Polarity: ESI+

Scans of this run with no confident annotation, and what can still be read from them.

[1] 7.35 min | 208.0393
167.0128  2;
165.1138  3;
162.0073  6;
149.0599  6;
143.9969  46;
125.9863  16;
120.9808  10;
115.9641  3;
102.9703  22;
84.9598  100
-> Likely calcium adduct ion: CaC7H10N3O2+.

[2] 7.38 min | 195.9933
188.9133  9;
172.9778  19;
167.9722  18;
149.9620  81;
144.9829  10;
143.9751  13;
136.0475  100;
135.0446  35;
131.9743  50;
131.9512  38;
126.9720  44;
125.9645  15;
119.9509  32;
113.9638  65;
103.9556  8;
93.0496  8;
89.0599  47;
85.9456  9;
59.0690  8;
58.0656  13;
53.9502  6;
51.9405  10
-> Reads as inorganic or metal-containing ion.

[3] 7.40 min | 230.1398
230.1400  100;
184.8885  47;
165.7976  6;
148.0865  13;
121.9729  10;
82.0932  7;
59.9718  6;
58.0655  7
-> Ion formula probably C12H16N5+. This scan alone may not settle the call.

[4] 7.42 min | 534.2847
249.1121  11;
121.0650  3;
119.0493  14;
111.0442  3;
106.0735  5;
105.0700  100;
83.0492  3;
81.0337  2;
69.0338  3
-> Candidate ion formulas, none certain: C32H40NO6+, score 0.77; C24H44N3O8S+, score 0.09. If C32H40NO6+: fragments: 249.1121 C14H17O4+, 119.0493 C8H7O+, 105.0700 C8H9+.

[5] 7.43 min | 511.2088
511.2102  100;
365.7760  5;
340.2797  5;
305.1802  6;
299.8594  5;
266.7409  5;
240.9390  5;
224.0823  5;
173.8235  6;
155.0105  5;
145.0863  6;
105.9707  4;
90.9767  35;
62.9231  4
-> Ion formula probably C30H32NaO6+. This scan alone may not settle the call.

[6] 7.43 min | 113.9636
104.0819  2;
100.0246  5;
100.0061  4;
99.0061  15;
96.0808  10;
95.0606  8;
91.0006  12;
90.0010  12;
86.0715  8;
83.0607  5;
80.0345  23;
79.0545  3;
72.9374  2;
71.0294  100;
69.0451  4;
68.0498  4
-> Likely iron adduct ion: FeC2H4NO+. This scan alone may not settle the call.

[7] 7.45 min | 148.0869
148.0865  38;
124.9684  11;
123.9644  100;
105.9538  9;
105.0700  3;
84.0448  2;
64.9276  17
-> Ion formula probably C8H10N3+. This scan alone may not settle the call. Much of the strong signal is not assigned to this ion.

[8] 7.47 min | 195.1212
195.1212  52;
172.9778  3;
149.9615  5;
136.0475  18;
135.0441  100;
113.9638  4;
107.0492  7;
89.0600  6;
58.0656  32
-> [M]+ of C11H16NO2; best candidate, uncertain: (4-carboxyphenyl)methyl-trimethylazanium, C[N+](C)(C)Cc1ccc(C(=O)O)cc1. What was isolated is the M+1 isotope of that ion.

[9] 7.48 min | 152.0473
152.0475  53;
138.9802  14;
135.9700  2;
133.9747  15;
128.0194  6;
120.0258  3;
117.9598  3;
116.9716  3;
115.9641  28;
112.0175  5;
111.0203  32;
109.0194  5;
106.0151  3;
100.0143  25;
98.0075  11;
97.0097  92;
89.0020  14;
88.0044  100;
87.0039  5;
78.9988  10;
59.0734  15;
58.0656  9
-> Ion formula probably C6H11KNO+. This ion alone may not settle the call. Much of the strong signal is not assigned to this ion.

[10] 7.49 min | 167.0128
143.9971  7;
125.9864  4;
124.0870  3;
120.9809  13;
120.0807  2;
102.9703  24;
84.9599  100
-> Reads as inorganic or metal-containing ion.

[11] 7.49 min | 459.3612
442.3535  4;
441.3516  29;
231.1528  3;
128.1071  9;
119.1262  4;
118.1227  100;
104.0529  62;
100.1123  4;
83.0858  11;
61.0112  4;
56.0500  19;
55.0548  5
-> C25H51N2O3S+; most likely C25H50N2O3S as [M+H]+. No structure assigned. Likely class: Carboxylic acids and derivatives.
Annotated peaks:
441.3516 = C25H49N2O2S+ loss of H2O
128.1071 = C7H14NO+
118.1227 = C6H16NO+
104.0529 = C4H10NS+
83.0858 = C6H11+
61.0112 = C2H5S+
56.0500 = C3H6N+
55.0548 = C4H7+
Possible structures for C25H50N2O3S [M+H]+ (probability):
0.10 CCCCCCCCCCCCCC(=O)NC(CCSC)C(=O)NC(CO)CC(C)C (in silico)
0.90 other

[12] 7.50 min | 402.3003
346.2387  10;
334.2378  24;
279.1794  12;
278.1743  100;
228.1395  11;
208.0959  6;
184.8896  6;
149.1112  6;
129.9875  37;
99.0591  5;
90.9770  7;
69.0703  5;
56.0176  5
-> Tentatively the lipid FA 16:1 amide of phenylalanine (C25H39NO3, [M+H]+). This scan alone may not settle the call.
Annotated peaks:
346.2387 = C21H32NO3+ loss of C4H8
334.2378 = C20H32NO3+ loss of C5H8
278.1743 = C16H24NO3+
228.1395 = C15H18NO+
69.0703 = C5H9+

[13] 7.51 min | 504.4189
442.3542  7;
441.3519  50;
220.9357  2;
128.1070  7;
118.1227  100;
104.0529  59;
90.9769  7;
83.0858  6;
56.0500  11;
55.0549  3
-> Fragments with one fitting formula: 128.1070 C7H14NO+, 118.1227 C6H16NO+, 83.0858 C6H11+, 56.0500 C3H6N+.

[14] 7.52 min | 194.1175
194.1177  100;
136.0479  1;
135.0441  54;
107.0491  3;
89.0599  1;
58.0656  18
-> [M]+ of C11H16NO2; best candidate, uncertain: (4-carboxyphenyl)methyl-trimethylazanium, C[N+](C)(C)Cc1ccc(C(=O)O)cc1.
Annotated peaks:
194.1177 = precursor
135.0441 = C8H7O2+ loss of C3H9N
107.0491 = C7H7O+ loss of C4H9NO
58.0656 = C3H8N+
Possible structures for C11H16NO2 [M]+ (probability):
0.58 (4-carboxyphenyl)methyl-trimethylazanium, C[N+](C)(C)Cc1ccc(C(=O)O)cc1
0.06 (3-carboxyphenyl)methyl-trimethylazanium, C[N+](C)(C)Cc1cccc(C(=O)O)c1
0.36 other

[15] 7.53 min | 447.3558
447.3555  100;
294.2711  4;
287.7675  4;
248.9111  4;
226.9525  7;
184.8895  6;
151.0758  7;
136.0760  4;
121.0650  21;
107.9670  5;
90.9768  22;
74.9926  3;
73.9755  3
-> Fragments with one fitting formula: 151.0758 C9H11O2+, 136.0760 C8H10NO+, 121.0650 C8H9O+. Often a marker: 136.0760 (tyrosine immonium); isomers are possible.

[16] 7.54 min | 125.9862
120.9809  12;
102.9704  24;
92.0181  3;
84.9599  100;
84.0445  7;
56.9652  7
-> Likely calcium adduct ion: CaC3H4NO2+.

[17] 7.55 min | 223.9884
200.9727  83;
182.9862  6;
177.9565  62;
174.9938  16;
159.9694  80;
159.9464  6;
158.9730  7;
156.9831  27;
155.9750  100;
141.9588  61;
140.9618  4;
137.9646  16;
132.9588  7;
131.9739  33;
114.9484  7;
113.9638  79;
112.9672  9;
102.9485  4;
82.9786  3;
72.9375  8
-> Reads as inorganic or metal-containing ion.

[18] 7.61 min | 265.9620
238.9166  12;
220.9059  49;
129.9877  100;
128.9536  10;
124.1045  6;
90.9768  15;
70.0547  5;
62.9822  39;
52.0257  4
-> Reads as inorganic or metal-containing ion.

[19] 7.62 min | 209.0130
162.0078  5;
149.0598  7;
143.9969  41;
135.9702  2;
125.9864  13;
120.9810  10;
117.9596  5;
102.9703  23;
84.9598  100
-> Reads as inorganic or metal-containing ion.
